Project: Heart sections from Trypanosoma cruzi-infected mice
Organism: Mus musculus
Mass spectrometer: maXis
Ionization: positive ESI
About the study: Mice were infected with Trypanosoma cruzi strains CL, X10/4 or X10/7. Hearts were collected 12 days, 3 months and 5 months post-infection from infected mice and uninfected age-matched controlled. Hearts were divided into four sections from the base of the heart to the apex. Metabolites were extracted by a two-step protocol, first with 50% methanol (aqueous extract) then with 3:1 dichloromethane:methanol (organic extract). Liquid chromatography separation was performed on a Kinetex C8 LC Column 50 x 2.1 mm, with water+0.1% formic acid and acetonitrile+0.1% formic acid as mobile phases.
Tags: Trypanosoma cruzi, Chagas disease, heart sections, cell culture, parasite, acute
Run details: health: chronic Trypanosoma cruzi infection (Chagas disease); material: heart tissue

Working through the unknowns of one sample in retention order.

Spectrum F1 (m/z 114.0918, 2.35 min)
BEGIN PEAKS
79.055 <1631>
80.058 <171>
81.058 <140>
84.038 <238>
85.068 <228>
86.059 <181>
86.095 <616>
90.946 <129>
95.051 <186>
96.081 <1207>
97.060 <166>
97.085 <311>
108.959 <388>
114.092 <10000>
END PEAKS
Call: C6H12NO+; most likely C6H11NO as [M+H]+. No structure assigned. This scan alone may not settle the call. (p = 0.91)

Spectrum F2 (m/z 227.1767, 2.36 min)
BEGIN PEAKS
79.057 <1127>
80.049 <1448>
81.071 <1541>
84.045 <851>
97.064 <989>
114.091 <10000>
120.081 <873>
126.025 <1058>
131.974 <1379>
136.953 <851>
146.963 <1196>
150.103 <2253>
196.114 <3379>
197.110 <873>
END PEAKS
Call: [2M+H]+ of C6H11NO; best candidate, uncertain: Caprolactam, OC1=NCCCCC1. This ion alone may not settle the call. (p = 0.55)

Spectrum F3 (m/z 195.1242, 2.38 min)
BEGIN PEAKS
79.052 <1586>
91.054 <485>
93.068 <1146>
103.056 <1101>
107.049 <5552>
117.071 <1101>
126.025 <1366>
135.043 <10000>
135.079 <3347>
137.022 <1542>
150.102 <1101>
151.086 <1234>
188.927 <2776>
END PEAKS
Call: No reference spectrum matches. Candidate ion formulas, none certain: C9H15N4O+, score 0.22. Losses from the precursor: CH3NO to 150.102.
